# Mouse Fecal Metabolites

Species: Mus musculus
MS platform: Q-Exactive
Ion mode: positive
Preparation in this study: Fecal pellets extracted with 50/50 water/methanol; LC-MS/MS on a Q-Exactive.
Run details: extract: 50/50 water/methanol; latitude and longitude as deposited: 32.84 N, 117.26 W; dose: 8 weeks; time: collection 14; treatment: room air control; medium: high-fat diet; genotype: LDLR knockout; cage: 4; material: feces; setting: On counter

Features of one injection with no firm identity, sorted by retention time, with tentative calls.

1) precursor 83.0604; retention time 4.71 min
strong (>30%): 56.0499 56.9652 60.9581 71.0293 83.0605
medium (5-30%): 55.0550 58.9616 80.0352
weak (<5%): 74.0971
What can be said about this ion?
[M+H]+ of C4H6N2; best candidate, uncertain: Fomepizole, Cc1cn[nH]c1.

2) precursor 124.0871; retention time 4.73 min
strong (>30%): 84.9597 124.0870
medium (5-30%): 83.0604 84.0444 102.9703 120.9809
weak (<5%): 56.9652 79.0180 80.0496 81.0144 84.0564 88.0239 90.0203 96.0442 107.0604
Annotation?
Ion formula probably C6H10N3+. The call may need more than this one scan.

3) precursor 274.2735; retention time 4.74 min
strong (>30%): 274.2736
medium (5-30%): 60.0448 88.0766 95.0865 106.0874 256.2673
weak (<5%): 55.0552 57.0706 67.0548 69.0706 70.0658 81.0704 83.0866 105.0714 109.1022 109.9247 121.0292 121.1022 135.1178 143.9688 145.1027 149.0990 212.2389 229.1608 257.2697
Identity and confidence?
The ion is C16H36NO2+.
Assigned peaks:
  55.0552: C4H7+
  57.0706: C4H9+
  60.0448: C2H6NO+
  67.0548: C5H7+
  69.0706: C5H9+
  70.0658: C4H8N+
  81.0704: C6H9+ (loss of C10H27NO2)
  88.0766: C4H10NO+ (loss of C12H26O)
  95.0865: C7H11+ (loss of C9H25NO2)
  109.1022: C8H13+ (loss of C8H23NO2)
  121.1022: C9H13+ (loss of C7H23NO2)
  135.1178: C10H15+ (loss of C6H21NO2)
  274.2736: C16H36NO2+ precursor

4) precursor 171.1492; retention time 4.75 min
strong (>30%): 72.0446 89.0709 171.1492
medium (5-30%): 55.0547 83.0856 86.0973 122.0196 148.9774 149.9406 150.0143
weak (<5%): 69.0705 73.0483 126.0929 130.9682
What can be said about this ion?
[M+H]+ of C9H18N2O; best candidate, uncertain: 3-Cyclohexyl-1,1-dimethylurea, CN(C)C(=O)NC1CCCCC1.
Assigned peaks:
  55.0547: C4H7+ (loss of C5H12N2O)
  72.0446: C3H6NO+ (loss of C6H13N)
  83.0856: C6H11+ (loss of C3H8N2O)
  86.0973: C5H12N+ (loss of C4H7NO)
  89.0709: C3H9N2O+ (loss of C6H10)
  171.1492: C9H19N2O+ precursor
Chance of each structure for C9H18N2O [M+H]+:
  3-Cyclohexyl-1,1-dimethylurea, CN(C)C(=O)NC1CCCCC1 0.62
  something else 0.38

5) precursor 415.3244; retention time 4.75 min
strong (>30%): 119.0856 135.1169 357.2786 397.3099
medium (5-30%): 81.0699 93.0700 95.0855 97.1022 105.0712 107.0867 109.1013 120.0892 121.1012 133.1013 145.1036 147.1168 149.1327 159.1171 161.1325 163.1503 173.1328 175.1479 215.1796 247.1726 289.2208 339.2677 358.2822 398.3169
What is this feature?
Fragments with one fitting formula: 173.1328 C13H17+, 161.1325 C12H17+, 159.1171 C12H15+, 149.1327 C11H17+, 147.1168 C11H15+, 135.1169 C10H15+, 133.1013 C10H13+, 121.1012 C9H13+, 119.0856 C9H11+, 109.1013 C8H13+, 97.1022 C7H13+, 95.0855 C7H11+, 93.0700 C7H9+, 81.0699 C6H9+.

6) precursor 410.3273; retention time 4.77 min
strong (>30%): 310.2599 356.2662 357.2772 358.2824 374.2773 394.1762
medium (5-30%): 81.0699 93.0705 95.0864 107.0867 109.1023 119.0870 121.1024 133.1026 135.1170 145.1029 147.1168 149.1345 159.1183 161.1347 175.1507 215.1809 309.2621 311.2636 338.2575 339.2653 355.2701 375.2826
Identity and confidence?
The ion is C24H44NO4+. A better scan would help confirm this.

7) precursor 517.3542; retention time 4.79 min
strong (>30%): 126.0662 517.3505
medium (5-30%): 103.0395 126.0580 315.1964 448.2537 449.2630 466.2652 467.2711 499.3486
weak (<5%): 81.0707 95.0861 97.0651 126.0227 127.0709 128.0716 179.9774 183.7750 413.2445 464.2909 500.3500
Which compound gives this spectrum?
Ion formula probably C31H49O6+. A better scan would help confirm this.

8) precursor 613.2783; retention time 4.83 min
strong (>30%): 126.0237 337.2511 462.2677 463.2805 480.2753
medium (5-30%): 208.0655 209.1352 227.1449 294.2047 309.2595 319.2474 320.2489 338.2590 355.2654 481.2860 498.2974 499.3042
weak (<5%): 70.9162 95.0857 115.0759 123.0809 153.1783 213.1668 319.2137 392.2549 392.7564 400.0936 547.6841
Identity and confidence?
[M+NH4]+ of C26H45NO10S2; a weak lead is 3-Sulfocholyltaurine, CC(CCC(=O)NCCS(=O)(=O)O)C1CCC2C3C(O)CC4CC(OS(=O)(=O)O)CCC4(C)C3CC(O)C12C or something close to it. Likely class: Steroids and steroid derivatives.
Assigned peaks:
  115.0759: C6H11O2+
  123.0809: C8H11O+
  208.0655: C10H12N2OS+•
  209.1352: C13H21S+
  213.1668: C13H25S+
  319.2137: C17H35OS2+
  462.2677: C22H40NO9+ (loss of C4H9NOS2)
  463.2805: C25H39N2O6+ (loss of CH10O4S2)
  481.2860: C23H45O8S+ (loss of C3H4N2O2S)
Chance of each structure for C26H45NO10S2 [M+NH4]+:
  3-Sulfocholyltaurine, CC(CCC(=O)NCCS(=O)(=O)O)C1CCC2C3C(O)CC4CC(OS(=O)(=O)O)CCC4(C)C3CC(O)C12C 0.14
  CC(CCC(=O)NCCS(=O)(=O)O)C1CCC2C3C(OS(=O)(=O)O)CC4CC(O)CCC4(C)C3CC(O)C12C 0.08
  something else 0.78

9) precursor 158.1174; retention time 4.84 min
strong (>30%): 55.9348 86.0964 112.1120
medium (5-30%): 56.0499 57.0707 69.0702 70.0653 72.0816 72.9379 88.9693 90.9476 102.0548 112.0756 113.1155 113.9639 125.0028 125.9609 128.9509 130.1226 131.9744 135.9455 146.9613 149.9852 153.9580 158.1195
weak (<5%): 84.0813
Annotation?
Ion C8H16NO2+, likely [M+H]+ of C8H15NO2; structure open.
Assigned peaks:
  56.0499: C3H6N+ (loss of C5H10O2)
  57.0707: C4H9+ (loss of C4H7NO2)
  69.0702: C5H9+ (loss of C3H7NO2)
  70.0653: C4H8N+ (loss of C4H8O2)
  72.0816: C4H10N+ (loss of C4H6O2)
  84.0813: C5H10N+ (loss of C3H6O2)
  86.0964: C5H12N+ (loss of C3H4O2)
  102.0548: C4H8NO2+ (loss of C4H8)
  112.0756: C6H10NO+ (loss of C2H6O)
  112.1120: C7H14N+ (loss of CH2O2)
  130.1226: C7H16NO+ (loss of CO)
  158.1195: C8H16NO2+ precursor

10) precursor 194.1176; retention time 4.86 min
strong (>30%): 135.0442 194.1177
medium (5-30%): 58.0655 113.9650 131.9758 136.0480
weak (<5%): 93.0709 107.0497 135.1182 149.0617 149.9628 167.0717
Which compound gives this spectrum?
Ion formula probably C11H16NO2+.
Assigned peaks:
  58.0655: C3H8N+ (loss of C8H8O2)
  135.0442: C8H7O2+ (loss of C3H9N)
  194.1177: C11H16NO2+ precursor
Chance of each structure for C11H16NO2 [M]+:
  (3-carboxyphenyl)methyl-trimethylazanium, C[N+](C)(C)Cc1cccc(C(=O)O)c1 0.31
  (4-carboxyphenyl)methyl-trimethylazanium, C[N+](C)(C)Cc1ccc(C(=O)O)cc1 0.05
  something else 0.64

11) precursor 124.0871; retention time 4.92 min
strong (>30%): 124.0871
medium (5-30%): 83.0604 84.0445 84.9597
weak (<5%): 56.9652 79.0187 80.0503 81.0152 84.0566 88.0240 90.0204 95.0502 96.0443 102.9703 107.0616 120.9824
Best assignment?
The ion is C6H10N3+. A better scan would help confirm this.

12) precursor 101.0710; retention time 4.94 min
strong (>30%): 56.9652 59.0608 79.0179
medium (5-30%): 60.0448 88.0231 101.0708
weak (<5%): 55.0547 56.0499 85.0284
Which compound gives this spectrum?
Ion C4H9N2O+, likely [M+H]+ of C4H8N2O; structure open. A better scan would help confirm this.
Assigned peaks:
  59.0608: C2H7N2+ (loss of C2H2O)
  60.0448: C2H6NO+ (loss of C2H3N)
  101.0708: C4H9N2O+ precursor
Chance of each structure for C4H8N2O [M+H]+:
  N-(1-aminoethenyl)acetamide, C=C(N)NC(C)=O 0.15
  N-(methyliminomethyl)acetamide, CN=CNC(C)=O 0.06
  something else 0.79

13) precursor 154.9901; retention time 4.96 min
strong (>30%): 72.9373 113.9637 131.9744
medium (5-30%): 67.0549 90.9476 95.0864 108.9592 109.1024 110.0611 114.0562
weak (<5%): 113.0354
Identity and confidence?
Likely inorganic or metal-containing ion.

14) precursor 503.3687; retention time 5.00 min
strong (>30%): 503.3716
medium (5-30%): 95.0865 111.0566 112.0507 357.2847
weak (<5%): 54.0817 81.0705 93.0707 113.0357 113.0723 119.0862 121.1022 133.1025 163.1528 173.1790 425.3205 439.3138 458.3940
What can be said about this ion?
Ion formula probably C29H52NaO5+. A better scan would help confirm this.

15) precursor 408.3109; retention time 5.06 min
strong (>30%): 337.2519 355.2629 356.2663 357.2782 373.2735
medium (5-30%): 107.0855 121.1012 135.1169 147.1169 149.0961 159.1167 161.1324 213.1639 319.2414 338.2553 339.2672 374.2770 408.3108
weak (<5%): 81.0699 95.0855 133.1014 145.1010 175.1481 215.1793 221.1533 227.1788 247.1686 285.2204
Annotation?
[M+NH4]+ of C24H38O4; a weak lead is 7alpha-hydroxy-3-oxo-5beta-cholan-24-oate, CC(CCC(=O)O)C1CCC2C3C(O)CC4CC(=O)CCC4(C)C3CCC12C or something close to it. Likely class: Steroids and steroid derivatives.
Assigned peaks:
  81.0699: C6H9+
  95.0855: C7H11+
  107.0855: C8H11+
  121.1012: C9H13+
  135.1169: C10H15+
  147.1169: C11H15+
  149.0961: C10H13O+
  159.1167: C12H15+
  161.1324: C12H17+
  175.1481: C13H19+
  213.1639: C16H21+ (loss of C8H21NO4)
  215.1793: C16H23+ (loss of C8H19NO4)
  247.1686: C16H23O2+ (loss of C8H19NO2)
  319.2414: C24H31+ (loss of H11NO4)
  337.2519: C24H33O+ (loss of H9NO3)
  355.2629: C24H35O2+ (loss of 2 H2O + NH3)
  373.2735: C24H37O3+ (loss of H2O + NH3)
  408.3108: C24H42NO4+ precursor
Chance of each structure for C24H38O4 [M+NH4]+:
  7alpha-hydroxy-3-oxo-5beta-cholan-24-oate, CC(CCC(=O)O)C1CCC2C3C(O)CC4CC(=O)CCC4(C)C3CCC12C 0.42
  12alpha-hydroxy-3-oxo-5beta-cholan-24-oate, CC(CCC(=O)O)C1CCC2C3CCC4CC(=O)CCC4(C)C3CC(O)C12C 0.24
  3beta-Hydroxy-11-oxo-5beta-cholan-24-oic Acid, CC(CCC(=O)O)C1CCC2C3CCC4CC(O)CCC4(C)C3C(=O)CC12C 0.06
  CC(CCC(=O)O)C1CCC2C3CC(=O)C4CC(O)CCC4(C)C3CCC12C 0.05
  something else 0.23

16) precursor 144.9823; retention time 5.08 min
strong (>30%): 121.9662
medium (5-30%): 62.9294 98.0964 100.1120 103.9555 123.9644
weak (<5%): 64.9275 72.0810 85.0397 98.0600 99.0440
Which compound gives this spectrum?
Likely inorganic or metal-containing ion.

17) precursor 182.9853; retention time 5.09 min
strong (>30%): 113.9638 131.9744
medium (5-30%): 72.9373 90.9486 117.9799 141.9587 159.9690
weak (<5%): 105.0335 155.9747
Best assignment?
Likely inorganic or metal-containing ion.

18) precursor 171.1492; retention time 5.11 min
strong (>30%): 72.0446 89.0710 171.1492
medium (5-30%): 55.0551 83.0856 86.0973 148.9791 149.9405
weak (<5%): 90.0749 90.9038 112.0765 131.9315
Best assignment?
[M+H]+ of C9H18N2O; best candidate, uncertain: 3-Cyclohexyl-1,1-dimethylurea, CN(C)C(=O)NC1CCCCC1.
Assigned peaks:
  55.0551: C4H7+ (loss of C5H12N2O)
  72.0446: C3H6NO+ (loss of C6H13N)
  83.0856: C6H11+ (loss of C3H8N2O)
  86.0973: C5H12N+ (loss of C4H7NO)
  89.0710: C3H9N2O+ (loss of C6H10)
  171.1492: C9H19N2O+ precursor
Chance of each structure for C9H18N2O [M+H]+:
  3-Cyclohexyl-1,1-dimethylurea, CN(C)C(=O)NC1CCCCC1 0.61
  something else 0.39

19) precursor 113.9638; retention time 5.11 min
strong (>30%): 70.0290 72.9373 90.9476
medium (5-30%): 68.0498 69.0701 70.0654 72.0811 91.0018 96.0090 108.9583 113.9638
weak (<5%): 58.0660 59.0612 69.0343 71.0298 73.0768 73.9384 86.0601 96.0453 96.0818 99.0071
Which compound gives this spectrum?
Probably not a sample metabolite as such: iron adduct ion, FeC2H4NO+.
